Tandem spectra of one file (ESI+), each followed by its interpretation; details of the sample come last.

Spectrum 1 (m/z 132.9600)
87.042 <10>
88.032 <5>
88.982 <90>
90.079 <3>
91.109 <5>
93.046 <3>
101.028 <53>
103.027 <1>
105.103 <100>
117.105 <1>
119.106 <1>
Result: Likely inorganic or metal-containing ion. This scan alone may not settle the call. Estimated probability 0.78. Observed at 10.7 min.

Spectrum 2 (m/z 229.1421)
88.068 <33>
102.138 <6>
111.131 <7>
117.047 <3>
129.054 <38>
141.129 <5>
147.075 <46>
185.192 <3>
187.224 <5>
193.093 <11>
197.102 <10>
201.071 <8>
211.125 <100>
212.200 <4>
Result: Tentative composition C12H21O4+. This scan alone may not settle the call. Some main peaks are unassigned, so the spectrum may be mixed. Observed at 10.7 min.

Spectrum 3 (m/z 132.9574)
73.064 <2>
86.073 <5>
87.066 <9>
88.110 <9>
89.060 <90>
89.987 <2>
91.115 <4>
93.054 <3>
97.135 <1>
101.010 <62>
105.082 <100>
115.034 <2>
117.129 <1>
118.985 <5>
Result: Likely inorganic or metal-containing ion. This scan alone may not settle the call. Estimated probability 0.58. Observed at 10.7 min.

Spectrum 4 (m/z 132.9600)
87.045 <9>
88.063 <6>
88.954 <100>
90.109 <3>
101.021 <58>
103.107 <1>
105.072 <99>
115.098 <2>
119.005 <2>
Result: Likely inorganic or metal-containing ion. This scan alone may not settle the call. Estimated probability 0.78. Observed at 10.8 min.

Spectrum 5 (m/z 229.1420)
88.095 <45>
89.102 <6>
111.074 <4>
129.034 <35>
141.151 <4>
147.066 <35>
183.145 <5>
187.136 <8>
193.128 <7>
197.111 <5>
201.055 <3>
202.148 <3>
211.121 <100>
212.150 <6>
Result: Tentative composition C12H21O4+. This scan alone may not settle the call. Some main peaks are unassigned, so the spectrum may be mixed. Observed at 10.7 min.

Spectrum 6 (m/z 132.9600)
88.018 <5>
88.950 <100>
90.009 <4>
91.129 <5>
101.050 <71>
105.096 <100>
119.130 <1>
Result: Likely inorganic or metal-containing ion. This scan alone may not settle the call. Estimated probability 0.78. Observed at 10.7 min.

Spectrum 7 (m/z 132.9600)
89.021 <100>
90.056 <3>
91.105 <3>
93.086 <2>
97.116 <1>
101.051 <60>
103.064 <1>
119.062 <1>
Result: Likely inorganic or metal-containing ion. This scan alone may not settle the call. Estimated probability 0.78. Observed at 10.7 min.

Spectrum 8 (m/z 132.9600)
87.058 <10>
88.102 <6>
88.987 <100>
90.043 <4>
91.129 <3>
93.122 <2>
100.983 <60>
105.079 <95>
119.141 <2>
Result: Likely inorganic or metal-containing ion. This scan alone may not settle the call. Estimated probability 0.78. Observed at 10.8 min.

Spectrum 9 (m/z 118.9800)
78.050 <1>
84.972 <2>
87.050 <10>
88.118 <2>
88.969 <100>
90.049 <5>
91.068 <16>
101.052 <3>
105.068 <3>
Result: Likely inorganic or metal-containing ion. This scan alone may not settle the call. Estimated probability 0.78. Observed at 10.7 min.

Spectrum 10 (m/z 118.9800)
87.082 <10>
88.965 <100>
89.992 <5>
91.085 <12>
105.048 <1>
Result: Likely inorganic or metal-containing ion. This scan alone may not settle the call. Estimated probability 0.78. Observed at 10.7 min.

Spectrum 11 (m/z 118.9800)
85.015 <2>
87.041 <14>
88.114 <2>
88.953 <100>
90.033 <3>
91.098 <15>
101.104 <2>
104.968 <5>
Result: Likely inorganic or metal-containing ion. This scan alone may not settle the call. Estimated probability 0.78. Observed at 10.7 min.

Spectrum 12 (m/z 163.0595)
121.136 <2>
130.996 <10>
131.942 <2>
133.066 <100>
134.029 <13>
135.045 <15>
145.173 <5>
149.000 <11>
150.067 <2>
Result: Tentative composition C6H11O5+. This scan alone may not settle the call. Some main peaks are unassigned, so the spectrum may be mixed. Observed at 10.7 min.

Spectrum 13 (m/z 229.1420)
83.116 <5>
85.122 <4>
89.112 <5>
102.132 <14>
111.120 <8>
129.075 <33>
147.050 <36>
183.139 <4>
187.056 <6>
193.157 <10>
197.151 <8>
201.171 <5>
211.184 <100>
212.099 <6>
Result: Tentative composition C12H21O4+. This scan alone may not settle the call. Some main peaks are unassigned, so the spectrum may be mixed. Observed at 10.7 min.

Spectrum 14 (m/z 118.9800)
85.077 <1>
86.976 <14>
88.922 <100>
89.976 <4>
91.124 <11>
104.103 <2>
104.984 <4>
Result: Likely inorganic or metal-containing ion. This scan alone may not settle the call. Estimated probability 0.78. Observed at 10.8 min.

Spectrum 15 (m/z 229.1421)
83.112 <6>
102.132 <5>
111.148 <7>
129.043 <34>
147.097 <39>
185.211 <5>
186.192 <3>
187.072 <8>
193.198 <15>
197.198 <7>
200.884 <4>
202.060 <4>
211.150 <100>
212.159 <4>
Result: Tentative composition C12H21O4+. This scan alone may not settle the call. Some main peaks are unassigned, so the spectrum may be mixed. Observed at 10.8 min.

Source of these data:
Organism: Homo sapiens
MS platform: LTQ Orbitrap Velos (Thermo Scientific)
Sample: material: maternal plasma
Dataset: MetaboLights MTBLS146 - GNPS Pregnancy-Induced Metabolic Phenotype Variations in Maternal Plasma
